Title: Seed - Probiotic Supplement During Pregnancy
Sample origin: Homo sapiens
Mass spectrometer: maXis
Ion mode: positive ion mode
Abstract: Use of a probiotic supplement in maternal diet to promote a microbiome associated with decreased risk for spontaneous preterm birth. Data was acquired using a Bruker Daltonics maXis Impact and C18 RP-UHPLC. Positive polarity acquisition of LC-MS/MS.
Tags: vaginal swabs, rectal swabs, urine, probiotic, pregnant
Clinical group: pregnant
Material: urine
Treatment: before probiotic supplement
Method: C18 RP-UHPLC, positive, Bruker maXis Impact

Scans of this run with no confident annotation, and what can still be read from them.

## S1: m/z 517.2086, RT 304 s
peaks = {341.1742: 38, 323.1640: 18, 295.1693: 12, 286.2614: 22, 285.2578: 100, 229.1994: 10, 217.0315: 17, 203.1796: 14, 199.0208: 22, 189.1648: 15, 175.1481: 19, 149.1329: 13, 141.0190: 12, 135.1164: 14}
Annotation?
Low-mass fragments fit 135.1164 C10H15+.

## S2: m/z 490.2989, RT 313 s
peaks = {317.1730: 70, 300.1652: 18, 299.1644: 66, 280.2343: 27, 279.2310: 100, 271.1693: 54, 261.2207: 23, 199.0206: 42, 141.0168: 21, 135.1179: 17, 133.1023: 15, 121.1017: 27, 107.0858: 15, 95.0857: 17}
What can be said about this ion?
Tentative composition C28H44NO4S+.
Assigned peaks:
m/z 95.0857 C7H11+
m/z 107.0858 C8H11+
m/z 121.1017 C9H13+
m/z 199.0206 C12H7OS+
m/z 261.2207 C18H29O+
m/z 271.1693 C18H23O2+
m/z 279.2310 C18H31O2+
m/z 299.1644 C19H23O3+ (C9H21NOS lost)

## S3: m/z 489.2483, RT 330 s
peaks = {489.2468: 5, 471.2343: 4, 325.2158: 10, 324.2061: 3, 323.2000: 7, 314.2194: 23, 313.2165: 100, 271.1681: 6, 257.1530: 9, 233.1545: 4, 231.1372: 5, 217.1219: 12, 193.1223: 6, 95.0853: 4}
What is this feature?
Tentative composition C27H37O8+.
Assigned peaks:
m/z 95.0853 C7H11+
m/z 193.1223 C12H17O2+
m/z 217.1219 C14H17O2+
m/z 231.1372 C15H19O2+
m/z 257.1530 C17H21O2+
m/z 271.1681 C18H23O2+
m/z 313.2165 C21H29O2+ (C6H8O6 lost)
m/z 323.2000 C22H27O2+ (C5H10O6 lost)
m/z 325.2158 C22H29O2+ (C5H8O6 lost)
m/z 489.2468 precursor

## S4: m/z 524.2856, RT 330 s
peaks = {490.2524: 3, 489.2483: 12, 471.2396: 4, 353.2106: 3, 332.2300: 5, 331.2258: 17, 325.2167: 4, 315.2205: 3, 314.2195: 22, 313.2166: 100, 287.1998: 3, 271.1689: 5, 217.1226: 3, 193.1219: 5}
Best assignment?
Ion C27H42NO9+, likely [M+NH4]+ of C27H38O9; structure open.
Assigned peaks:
m/z 193.1219 C12H17O2+
m/z 271.1689 C18H23O2+
m/z 313.2166 C21H29O2+
m/z 325.2167 C22H29O2+ (C5H13NO7 lost)
m/z 331.2258 C21H31O3+ (C6H11NO6 lost)
m/z 489.2483 C27H37O8+ (H2O + NH3 lost)

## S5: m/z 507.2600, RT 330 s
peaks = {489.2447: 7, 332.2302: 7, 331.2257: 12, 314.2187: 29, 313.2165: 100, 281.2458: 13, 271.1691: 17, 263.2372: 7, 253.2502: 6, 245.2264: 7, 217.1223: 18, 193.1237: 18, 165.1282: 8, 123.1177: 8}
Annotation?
Tentative composition C27H39O9+. Another ion of the same compound would help confirm this.
Assigned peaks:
m/z 217.1223 C14H17O2+
m/z 245.2264 C18H29+
m/z 263.2372 C18H31O+
m/z 271.1691 C18H23O2+
m/z 313.2165 C21H29O2+ (C6H10O7 lost)
m/z 331.2257 C21H31O3+ (C6H8O6 lost)

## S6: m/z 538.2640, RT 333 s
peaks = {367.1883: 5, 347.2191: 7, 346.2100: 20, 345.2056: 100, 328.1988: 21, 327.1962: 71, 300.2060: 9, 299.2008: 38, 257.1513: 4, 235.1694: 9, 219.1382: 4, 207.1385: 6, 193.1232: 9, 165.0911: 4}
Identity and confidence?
Tentative composition C27H40NO10+.
Assigned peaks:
m/z 207.1385 C13H19O2+
m/z 235.1694 C15H23O2+
m/z 299.2008 C20H27O2+
m/z 345.2056 C21H29O4+ (C6H11NO6 lost)
Candidates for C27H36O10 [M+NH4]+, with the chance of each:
CCCCCc1cc(O)c2c(c1)OC(C)(C)C1CCC(C(=O)OC3OC(C(=O)O)C(O)C(O)C3O)=CC21 43%
CCCCCc1cc(OC2OC(C(=O)O)C(O)C(O)C2O)c2c(c1)OC(C)(C)C1CCC(C(=O)O)=CC21 4%
not listed 53%

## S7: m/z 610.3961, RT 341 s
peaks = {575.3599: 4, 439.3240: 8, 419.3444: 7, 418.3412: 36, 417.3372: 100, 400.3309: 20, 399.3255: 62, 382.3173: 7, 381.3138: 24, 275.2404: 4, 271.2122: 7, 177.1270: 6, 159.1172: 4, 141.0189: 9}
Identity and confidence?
Tentative composition C33H56NO9+.
Assigned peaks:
m/z 141.0189 C6H5O4+
m/z 159.1172 C12H15+
m/z 177.1270 C12H17O+
m/z 381.3138 C27H41O+
m/z 399.3255 C27H43O2+
m/z 417.3372 C30H43N+•

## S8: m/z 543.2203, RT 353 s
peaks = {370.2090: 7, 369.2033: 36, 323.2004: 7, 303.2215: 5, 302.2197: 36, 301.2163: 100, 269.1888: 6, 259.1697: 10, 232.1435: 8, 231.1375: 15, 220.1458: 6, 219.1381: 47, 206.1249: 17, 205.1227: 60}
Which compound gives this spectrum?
Ion C27H36NaO10+, likely [M+Na]+ of C27H36O10; structure open. Another ion of the same compound would help confirm this.
Assigned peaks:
m/z 205.1227 C13H17O2+
m/z 219.1381 C14H19O2+
m/z 231.1375 C15H19O2+
m/z 259.1697 C17H23O2+
m/z 269.1888 C19H25O+
m/z 301.2163 C20H29O2+
m/z 323.2004 C22H27O2+
m/z 369.2033 C21H30NaO4+ (C6H6O6 lost)
